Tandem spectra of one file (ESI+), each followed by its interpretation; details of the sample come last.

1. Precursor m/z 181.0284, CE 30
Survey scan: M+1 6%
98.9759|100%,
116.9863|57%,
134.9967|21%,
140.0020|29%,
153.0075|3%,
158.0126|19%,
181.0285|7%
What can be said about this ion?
Probably not a sample metabolite as such: calcium adduct ion, CaC6H9N2O2+. tR 21.2 min.

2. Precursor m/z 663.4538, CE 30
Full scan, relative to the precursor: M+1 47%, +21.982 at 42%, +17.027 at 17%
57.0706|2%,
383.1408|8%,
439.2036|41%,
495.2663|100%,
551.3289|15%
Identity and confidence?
Likely Tris(2,4-di-tert-butylphenyl)phosphate, CC(C)(C)c1ccc(OP(=O)(Oc2ccc(C(C)(C)C)cc2C(C)(C)C)Oc2ccc(C(C)(C)C)cc2C(C)(C)C)c(C(C)(C)C)c1 or a close isomer (C42H63O4P, [M+H]+). Likely class: Organic phosphoric acids and derivatives. tR 21.2 min.
Structure candidates for C42H63O4P [M+H]+, most likely first: Tris(2,4-di-tert-butylphenyl)phosphate, CC(C)(C)c1ccc(OP(=O)(Oc2ccc(C(C)(C)C)cc2C(C)(C)C)Oc2ccc(C(C)(C)C)cc2C(C)(C)C)c(C(C)(C)C)c1, p=43%; tris(3,5-ditert-butylphenyl) phosphate, CC(C)(C)c1cc(OP(=O)(Oc2cc(C(C)(C)C)cc(C(C)(C)C)c2)Oc2cc(C(C)(C)C)cc(C(C)(C)C)c2)cc(C(C)(C)C)c1, p=3%; not listed, p=54%
Assigned peaks: m/z 551.3289 C34H48O4P+; m/z 495.2663 C30H40O4P+; m/z 439.2036 C26H32O4P+; m/z 383.1408 C22H24O4P+

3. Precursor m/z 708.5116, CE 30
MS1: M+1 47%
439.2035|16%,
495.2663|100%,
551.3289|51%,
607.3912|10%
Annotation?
Formula candidates: C44H71NO4P+ (score 0.29, explains 96%). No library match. tR 21.2 min.

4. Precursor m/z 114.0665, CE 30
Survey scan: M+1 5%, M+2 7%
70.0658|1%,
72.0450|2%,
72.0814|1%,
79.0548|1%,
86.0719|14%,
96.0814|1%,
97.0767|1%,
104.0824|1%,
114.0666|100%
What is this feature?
[M+H]+ of C4H7N3O; a weak lead is Creatinine, CN1CC(=O)NC1=N or something close to it. tR 21.2 min.
Structure candidates, most likely first: Creatinine, CN1CC(=O)NC1=N as [M+H]+, p=38%; Creatine, CN(CC(=O)O)C(=N)N as [M+H-H2O]+, p=7%; not listed, p=55%
Assigned peaks: m/z 114.0666 precursor; m/z 86.0719 C3H8N3+; m/z 72.0450 C3H6NO+

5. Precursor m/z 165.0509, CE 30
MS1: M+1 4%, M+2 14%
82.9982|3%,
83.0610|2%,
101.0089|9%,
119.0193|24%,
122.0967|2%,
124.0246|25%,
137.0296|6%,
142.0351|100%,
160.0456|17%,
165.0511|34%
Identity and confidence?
Probably not a sample metabolite as such: magnesium adduct ion, MgC6H9N2O2+. tR 21.2 min.

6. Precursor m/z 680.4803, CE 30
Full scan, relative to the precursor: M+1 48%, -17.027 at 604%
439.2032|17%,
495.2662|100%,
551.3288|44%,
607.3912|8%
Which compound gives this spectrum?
[M+NH4]+ of C42H63O4P; a weak lead is Tris(2,4-di-tert-butylphenyl)phosphate, CC(C)(C)c1ccc(OP(=O)(Oc2ccc(C(C)(C)C)cc2C(C)(C)C)Oc2ccc(C(C)(C)C)cc2C(C)(C)C)c(C(C)(C)C)c1 or something close to it. Likely class: Organic phosphoric acids and derivatives. tR 21.2 min.
Structure candidates for C42H63O4P [M+NH4]+, most likely first: Tris(2,4-di-tert-butylphenyl)phosphate, CC(C)(C)c1ccc(OP(=O)(Oc2ccc(C(C)(C)C)cc2C(C)(C)C)Oc2ccc(C(C)(C)C)cc2C(C)(C)C)c(C(C)(C)C)c1, p=32%; not listed, p=68%
Assigned peaks: m/z 607.3912 C38H56O4P+; m/z 551.3288 C34H48O4P+; m/z 495.2662 C30H40O4P+; m/z 439.2032 C26H32O4P+

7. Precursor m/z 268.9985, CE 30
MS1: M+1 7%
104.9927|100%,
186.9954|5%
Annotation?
Probably not a sample metabolite as such: salt cluster ion, C6H9O6Na4+. tR 21.2 min.

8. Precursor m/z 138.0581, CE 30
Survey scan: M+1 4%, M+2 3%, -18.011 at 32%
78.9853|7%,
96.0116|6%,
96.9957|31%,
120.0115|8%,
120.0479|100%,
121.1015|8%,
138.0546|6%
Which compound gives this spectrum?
Mass differences fit H2O to 120.0479. No formula scored well. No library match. tR 21.2 min.

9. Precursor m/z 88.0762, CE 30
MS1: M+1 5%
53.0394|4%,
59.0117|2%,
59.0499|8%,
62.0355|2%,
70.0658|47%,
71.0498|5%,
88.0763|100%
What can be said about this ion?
C4H10NO+; most likely C4H9NO as [M+H]+. No structure assigned. tR 21.2 min.
Structure candidates for C4H9NO [M+H]+, most likely first: 3-aminobut-3-en-2-ol, C=C(N)C(C)O, p=12%; 1-aminobut-3-en-1-ol, C=CCC(N)O, p=4%; 2-methylazetidin-2-ol, CC1(O)CCN1, p=4%; not listed, p=80%
Assigned peaks: m/z 88.0763 precursor; m/z 71.0498 C4H7O+; m/z 70.0658 C4H8N+; m/z 59.0499 C3H7O+; m/z 53.0394 C4H5+

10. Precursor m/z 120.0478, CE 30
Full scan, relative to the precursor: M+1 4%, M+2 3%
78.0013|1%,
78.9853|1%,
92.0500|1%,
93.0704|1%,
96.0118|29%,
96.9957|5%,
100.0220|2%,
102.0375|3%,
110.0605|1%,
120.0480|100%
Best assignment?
Mass differences fit H2O to 102.0375. No formula scored well. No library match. tR 21.2 min.

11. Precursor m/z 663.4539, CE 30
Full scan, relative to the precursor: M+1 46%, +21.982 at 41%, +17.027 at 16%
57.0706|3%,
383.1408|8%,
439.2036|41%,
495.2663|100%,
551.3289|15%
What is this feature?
Likely Tris(2,4-di-tert-butylphenyl)phosphate, CC(C)(C)c1ccc(OP(=O)(Oc2ccc(C(C)(C)C)cc2C(C)(C)C)Oc2ccc(C(C)(C)C)cc2C(C)(C)C)c(C(C)(C)C)c1 or a close isomer (C42H63O4P, [M+H]+). Likely class: Organic phosphoric acids and derivatives. tR 21.3 min.
Structure candidates for C42H63O4P [M+H]+, most likely first: Tris(2,4-di-tert-butylphenyl)phosphate, CC(C)(C)c1ccc(OP(=O)(Oc2ccc(C(C)(C)C)cc2C(C)(C)C)Oc2ccc(C(C)(C)C)cc2C(C)(C)C)c(C(C)(C)C)c1, p=43%; tris(3,5-ditert-butylphenyl) phosphate, CC(C)(C)c1cc(OP(=O)(Oc2cc(C(C)(C)C)cc(C(C)(C)C)c2)Oc2cc(C(C)(C)C)cc(C(C)(C)C)c2)cc(C(C)(C)C)c1, p=3%; not listed, p=54%
Assigned peaks: m/z 551.3289 C34H48O4P+; m/z 495.2663 C30H40O4P+; m/z 439.2036 C26H32O4P+; m/z 383.1408 C22H24O4P+

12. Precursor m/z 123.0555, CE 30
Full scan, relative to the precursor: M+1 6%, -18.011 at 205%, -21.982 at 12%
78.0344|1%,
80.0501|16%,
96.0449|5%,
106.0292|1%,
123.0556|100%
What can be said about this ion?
[M+H]+ of C6H6N2O; best candidate, uncertain: Nicotinamide, NC(=O)c1cccnc1. Likely class: Pyridines and derivatives. tR 21.3 min.
Structure candidates for C6H6N2O [M+H]+, most likely first: Nicotinamide, NC(=O)c1cccnc1, p=65%; not listed, p=35%
Assigned peaks: m/z 123.0556 precursor; m/z 106.0292 C6H4NO+; m/z 96.0449 C5H6NO+; m/z 80.0501 C5H6N+; m/z 78.0344 C5H4N+

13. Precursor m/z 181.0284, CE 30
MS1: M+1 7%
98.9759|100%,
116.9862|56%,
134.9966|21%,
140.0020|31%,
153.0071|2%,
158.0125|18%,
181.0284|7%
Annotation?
Probably not a sample metabolite as such: calcium adduct ion, CaC6H9N2O2+. tR 21.3 min.

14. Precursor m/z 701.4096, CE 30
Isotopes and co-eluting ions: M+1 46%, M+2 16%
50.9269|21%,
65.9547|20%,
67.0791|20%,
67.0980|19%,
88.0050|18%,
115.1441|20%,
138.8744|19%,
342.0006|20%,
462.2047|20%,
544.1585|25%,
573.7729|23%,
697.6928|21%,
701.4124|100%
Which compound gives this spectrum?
The ion is C42H63KO4P+. This ion alone may not settle the call. Some main peaks are unassigned, so the spectrum may be mixed. tR 21.3 min.

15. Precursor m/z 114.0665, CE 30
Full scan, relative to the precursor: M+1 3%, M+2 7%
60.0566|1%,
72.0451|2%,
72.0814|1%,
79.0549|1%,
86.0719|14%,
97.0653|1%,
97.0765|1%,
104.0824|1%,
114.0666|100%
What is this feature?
[M+H]+ of C4H7N3O; a weak lead is Creatinine, CN1CC(=O)NC1=N or something close to it. Likely class: Carboxylic acids and derivatives. tR 21.3 min.
Structure candidates, most likely first: Creatinine, CN1CC(=O)NC1=N as [M+H]+, p=38%; Creatine, CN(CC(=O)O)C(=N)N as [M+H-H2O]+, p=7%; not listed, p=55%
Assigned peaks: m/z 114.0666 precursor; m/z 86.0719 C3H8N3+; m/z 72.0451 C3H6NO+

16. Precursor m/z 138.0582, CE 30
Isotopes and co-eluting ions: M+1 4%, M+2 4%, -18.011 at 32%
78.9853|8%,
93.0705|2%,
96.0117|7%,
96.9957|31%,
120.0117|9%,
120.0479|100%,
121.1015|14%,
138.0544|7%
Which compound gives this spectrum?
Mass differences fit H2O to 120.0479. No formula scored well. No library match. tR 21.3 min.

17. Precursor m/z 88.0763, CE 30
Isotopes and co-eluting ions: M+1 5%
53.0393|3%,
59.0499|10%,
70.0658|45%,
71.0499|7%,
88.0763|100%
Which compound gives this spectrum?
C4H10NO+; most likely C4H9NO as [M+H]+. No structure assigned. tR 21.3 min.
Structure candidates for C4H9NO [M+H]+, most likely first: 3-aminobut-3-en-2-ol, C=C(N)C(C)O, p=12%; 1-aminobut-3-en-1-ol, C=CCC(N)O, p=4%; 2-methylazetidin-2-ol, CC1(O)CCN1, p=4%; not listed, p=80%
Assigned peaks: m/z 88.0763 precursor; m/z 71.0499 C4H7O+; m/z 70.0658 C4H8N+; m/z 59.0499 C3H7O+; m/z 53.0393 C4H5+

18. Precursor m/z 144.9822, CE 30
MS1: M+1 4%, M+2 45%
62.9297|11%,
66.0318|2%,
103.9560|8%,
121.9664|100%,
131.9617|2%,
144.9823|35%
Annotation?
Reads as inorganic or metal-containing ion. tR 21.3 min.

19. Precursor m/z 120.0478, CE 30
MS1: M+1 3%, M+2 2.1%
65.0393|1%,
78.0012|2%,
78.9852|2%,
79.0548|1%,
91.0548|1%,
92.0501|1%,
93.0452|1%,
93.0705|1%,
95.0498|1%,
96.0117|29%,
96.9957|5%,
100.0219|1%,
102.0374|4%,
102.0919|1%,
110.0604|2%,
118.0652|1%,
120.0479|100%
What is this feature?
Mass differences fit H2O to 102.0374. No formula scored well. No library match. tR 21.3 min.

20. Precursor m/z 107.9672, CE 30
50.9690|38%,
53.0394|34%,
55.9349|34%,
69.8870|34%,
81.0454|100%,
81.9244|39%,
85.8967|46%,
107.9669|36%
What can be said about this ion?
Reads as inorganic or metal-containing ion. tR 21.3 min.

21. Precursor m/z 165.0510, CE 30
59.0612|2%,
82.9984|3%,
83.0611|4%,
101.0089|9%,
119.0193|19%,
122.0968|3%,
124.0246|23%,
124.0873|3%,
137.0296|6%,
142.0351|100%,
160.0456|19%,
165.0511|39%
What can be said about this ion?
Probably not a sample metabolite as such: magnesium adduct ion, MgC6H9N2O2+. tR 21.3 min.

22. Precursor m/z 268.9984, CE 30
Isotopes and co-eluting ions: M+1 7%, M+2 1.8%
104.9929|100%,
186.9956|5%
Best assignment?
Probably not a sample metabolite as such: salt cluster ion, C6H9O6Na4+. tR 21.3 min.

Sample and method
Species: Mus musculus
Mass spectrometer: Thermo Q Exactive HF-X Orbitrap
Extract: acetonitrile/methanol/water 4/4/2
Method: HILIC positive mode
Material: Liver
Treatment: fed (control)
Genotype: wild type
This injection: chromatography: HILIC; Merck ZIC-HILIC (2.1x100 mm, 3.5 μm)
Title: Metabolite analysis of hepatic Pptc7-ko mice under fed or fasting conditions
